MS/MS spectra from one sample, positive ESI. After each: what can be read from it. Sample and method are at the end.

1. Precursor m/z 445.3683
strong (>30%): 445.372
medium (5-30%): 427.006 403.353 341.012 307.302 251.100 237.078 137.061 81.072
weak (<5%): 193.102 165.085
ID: Reads as siloxane background ion. A better scan would help confirm this. Confidence 0.93. tR 506 s.

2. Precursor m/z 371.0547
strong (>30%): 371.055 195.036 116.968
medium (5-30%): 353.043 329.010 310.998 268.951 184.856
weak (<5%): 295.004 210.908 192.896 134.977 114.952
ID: Reads as metal adduct ion. Confidence 0.78. tR 509 s.

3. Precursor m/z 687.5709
strong (>30%): 687.572 [precursor] 369.352 [C27H45+]
medium (5-30%): 669.565 319.228
weak (<5%): 533.459 301.216 273.261 259.246 243.212 175.147 161.133 [C12H17+] 149.133 147.116 [C11H15+] 135.117
ID: Ion formula probably C42H80KO4+. This ion alone may not settle the call. Confidence 0.68. tR 512 s.

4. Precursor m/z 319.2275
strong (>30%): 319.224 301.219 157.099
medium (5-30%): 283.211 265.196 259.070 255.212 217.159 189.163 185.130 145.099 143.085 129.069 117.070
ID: Precursor loses 3 H2O to 265.196, CH2O2 + H2O to 255.212. Small ions: 143.085 C11H11+, 117.070 C9H9+. tR 514 s.

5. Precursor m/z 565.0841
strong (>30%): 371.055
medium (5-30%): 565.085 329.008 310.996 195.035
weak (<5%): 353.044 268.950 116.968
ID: Candidate ion formulas, none certain: C27H22N2O8PS+ (100% of fragment height). tR 514 s.

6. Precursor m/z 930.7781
strong (>30%): 930.772 [precursor]
medium (5-30%): 895.739 [C57H99O7+ loss of H2O + NH3] 771.609 [C48H83O7+] 615.501 [C39H67O5+] 613.479 601.519 [C39H69O4+]
weak (<5%): 912.770 [C57H102NO7+ loss of H2O] 879.746 877.717 631.561 603.534 [C39H71O4+] 599.505 [C39H67O4+] 576.506 489.359 [C30H49O5+]
ID: Likely formula C57H100O8 ([M+NH4]+, ion C57H104NO8+). Confidence 0.90. tR 516 s.

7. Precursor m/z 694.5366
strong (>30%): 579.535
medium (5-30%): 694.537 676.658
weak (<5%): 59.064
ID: Ion formula probably C37H77NO8P+. This ion alone may not settle the call. tR 519 s.

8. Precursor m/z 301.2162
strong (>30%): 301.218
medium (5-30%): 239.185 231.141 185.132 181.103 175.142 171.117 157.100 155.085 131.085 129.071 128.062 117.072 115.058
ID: Ion formula probably C20H29O2+. tR 524 s.

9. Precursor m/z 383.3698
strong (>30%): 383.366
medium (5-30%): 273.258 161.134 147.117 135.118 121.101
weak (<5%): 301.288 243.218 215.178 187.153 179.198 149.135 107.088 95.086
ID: Ion formula probably C28H47+. A better scan would help confirm this. tR 524 s.

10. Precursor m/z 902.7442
strong (>30%): 603.533 [C39H71O4+]
medium (5-30%): 885.789 629.481 [C39H65O6+] 605.548 [C39H73O4+] 604.541 602.521 601.520 [C39H69O4+]
weak (<5%): 605.481 [C37H65O6+] 575.504 [C37H67O4+]
ID: Ion formula probably C55H100NO8+. tR 528 s.

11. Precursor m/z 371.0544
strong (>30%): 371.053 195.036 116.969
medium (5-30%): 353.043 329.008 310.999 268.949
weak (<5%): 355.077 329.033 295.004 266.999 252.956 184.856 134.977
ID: Reads as metal adduct ion. Confidence 0.78. tR 531 s.

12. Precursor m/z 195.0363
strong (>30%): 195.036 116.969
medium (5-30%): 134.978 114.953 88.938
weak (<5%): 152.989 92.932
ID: Reads as inorganic or metal-containing ion. Confidence 0.80. tR 534 s.

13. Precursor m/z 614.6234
strong (>30%): 614.626 [precursor] 264.269 [C18H34N+]
medium (5-30%): 579.534
weak (<5%): 596.465 579.374 563.344 368.385 313.265 281.034 281.011 278.208 277.225
ID: Ion formula probably C42H80NO+. A better scan would help confirm this. Confidence 0.71. tR 536 s.

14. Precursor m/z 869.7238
strong (>30%): 869.722 [precursor] 613.480 [C39H65O5+]
medium (5-30%): 589.482 [C37H65O5+] 575.505 [C37H67O4+] 277.218 [C18H29O2+]
weak (<5%): 851.709 [C55H95O6+ loss of H2O] 811.616 711.568 613.545 587.465 547.468 523.472 175.149
ID: Ion formula probably C55H97O7+. tR 555 s.

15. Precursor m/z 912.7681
strong (>30%): 895.742 [C57H99O7+ loss of NH3] 615.498 [C39H67O5+] 613.484 [C39H65O5+]
medium (5-30%): 906.763 894.728 [C57H98O7+•] 877.732 [C57H97O6+ loss of H2O + NH3] 824.650 [C52H88O7+•] 601.521 [C39H69O4+] 599.506 [C39H67O4+] 575.504 [C37H67O4+] 277.216 [C18H29O2+]
weak (<5%): 772.616 659.516 591.498 [C37H67O5+]
ID: Ion formula probably C57H102NO7+. tR 556 s.

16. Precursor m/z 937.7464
strong (>30%): 937.750 [precursor]
medium (5-30%): 919.741 [C57H100NaO7+ loss of H2O] 849.659 [C52H90NaO7+ loss of C5H12O]
weak (<5%): 934.783 920.751 879.732 848.650 837.654 821.648 797.627 768.624 767.619 684.538 655.491
ID: Ion formula probably C57H102NaO8+. tR 556 s.

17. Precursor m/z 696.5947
strong (>30%): 696.595 [precursor] 369.352 [C27H45+]
medium (5-30%): 661.617 581.540 397.368 [C25H49O3+] 339.290 [C21H39O3+] 311.220 [C18H31O4+] 293.214
weak (<5%): 679.573 579.533 275.202 243.211 175.149 149.131
ID: Ion formula probably C45H78NO4+. Class: Steroids and steroid derivatives. Confidence 0.83. tR 557 s.

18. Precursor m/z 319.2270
strong (>30%): 319.229 [precursor] 301.219 283.208 205.123 [C13H17O2+] 203.142 [C14H19O+] 187.112 [C13H15O+] 185.134 [C14H17+] 169.101 [C13H13+] 151.112 [C10H15O+] 143.086 [C11H11+] 119.087 117.071 [C9H9+] 99.082 71.088
ID: Composition C20H31O3+; not identified further. Confidence 1.00. tR 562 s.

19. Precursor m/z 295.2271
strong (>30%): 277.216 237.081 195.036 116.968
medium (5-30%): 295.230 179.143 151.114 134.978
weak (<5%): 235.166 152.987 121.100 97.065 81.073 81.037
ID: Ion formula probably C18H31O3+. This ion alone may not settle the call. Much of the strong signal is not assigned to this ion. tR 567 s.

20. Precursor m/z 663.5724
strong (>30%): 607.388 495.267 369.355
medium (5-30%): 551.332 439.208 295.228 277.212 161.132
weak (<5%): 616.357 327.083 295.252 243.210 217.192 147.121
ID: Composition C45H75O3+; not identified further. This ion alone may not settle the call. tR 567 s.

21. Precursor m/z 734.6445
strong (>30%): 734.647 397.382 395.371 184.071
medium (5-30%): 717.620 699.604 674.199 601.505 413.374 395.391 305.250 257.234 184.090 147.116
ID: Precursor loses NH3 to 717.620, H2O + NH3 to 699.604. tR 570 s.

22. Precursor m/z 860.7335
strong (>30%): 601.518 [C39H69O4+] 563.502 [C36H67O4+] 561.490 [C36H65O4+]
medium (5-30%): 843.728 603.532 [C39H71O4+] 589.528 587.510 575.504 [C37H67O4+] 573.481 562.496
weak (<5%): 600.506 577.521 [C37H69O4+] 556.502 549.491 [C35H65O4+]
ID: Likely formula C53H94O7 ([M+NH4]+, ion C53H98NO7+). A better scan would help confirm this. Confidence 0.88. tR 578 s.

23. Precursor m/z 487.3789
strong (>30%): 487.378 [precursor] 445.370 [C29H49O3+ loss of C2H2O] 427.358 [C29H47O2+ loss of C2H4O2]
medium (5-30%): 427.014 324.907 232.984 219.139 [C14H19O2+] 217.121 205.124 203.104 191.106 [C12H15O2+] 177.090 [C11H13O2+] 165.091 [C10H13O2+] 151.078
ID: Ion formula probably C31H51O4+. A better scan would help confirm this. Confidence 0.70. tR 582 s.

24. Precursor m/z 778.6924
strong (>30%): 778.693 [precursor]
medium (5-30%): 743.624 589.520 [C38H69O4+] 575.504 [C37H67O4+] 561.489 [C36H65O4+] 519.444 [C33H59O4+] 505.425 [C32H57O4+] 481.426 [C30H57O4+] 473.331 221.048
weak (<5%): 521.457 [C33H61O4+] 507.441 [C32H59O4+] 491.410 [C31H55O4+] 479.411 [C30H55O4+]
ID: Composition C48H92NO6+; not identified further. Confidence 1.00. tR 584 s.

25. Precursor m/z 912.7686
strong (>30%): 912.768 [precursor] 601.519 [C39H69O4+]
medium (5-30%): 895.739 [C57H99O7+ loss of NH3] 625.520 [C41H69O4+] 575.503 [C37H67O4+]
weak (<5%): 877.734 615.503 613.486 [C39H65O5+] 603.538 599.507 [C39H67O4+]
ID: Ion formula probably C57H102NO7+. tR 590 s.

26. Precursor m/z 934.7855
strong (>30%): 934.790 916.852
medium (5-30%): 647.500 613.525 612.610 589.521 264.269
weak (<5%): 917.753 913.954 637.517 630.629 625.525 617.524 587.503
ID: Ion formula probably C60H104NO6+. A better scan would help confirm this. tR 613 s.

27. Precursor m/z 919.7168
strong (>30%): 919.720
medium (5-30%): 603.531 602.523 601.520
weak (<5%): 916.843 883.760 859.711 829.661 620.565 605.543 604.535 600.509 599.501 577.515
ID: Composition C57H100KO6+; not identified further. This ion alone may not settle the call. tR 618 s.

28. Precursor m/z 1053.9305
strong (>30%): 1053.935 [precursor]
medium (5-30%): 184.073 [C5H15NO4P+]
weak (<5%): 1050.676 1050.564 797.699 769.669 651.530 195.037
ID: Likely formula C63H125N2O7P ([M+H]+, ion C63H126N2O7P+). Confidence 0.75. tR 619 s.
Ranked candidates for C63H125N2O7P [M+H]+: 0.10 CCCCCCCCCCCCCC=CC(OC(=O)CCCCCCCCCCCCCCC)C(COP(=O)([O-])OCC[N+](C)(C)C)NC(=O)CCCCCCCCCCCCCCCCCCCCCCC; 0.04 CCCCCCCCCCCC=CC(OC(=O)CCCCCCCCCCCCCCC)C(COP(=O)([O-])OCC[N+](C)(C)C)NC(=O)CCCCCCCCCCCCCCCCCCCCCCCCC; 0.86 something else

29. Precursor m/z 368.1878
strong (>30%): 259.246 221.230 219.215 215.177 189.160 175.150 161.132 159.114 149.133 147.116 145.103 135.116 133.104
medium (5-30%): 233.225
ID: Ion formula probably C22H26NO4+. A better scan would help confirm this. tR 632 s.

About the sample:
Species named by the depositors: Homo sapiens/Rattus norvegicus
Method: QTOF positive mode
Project: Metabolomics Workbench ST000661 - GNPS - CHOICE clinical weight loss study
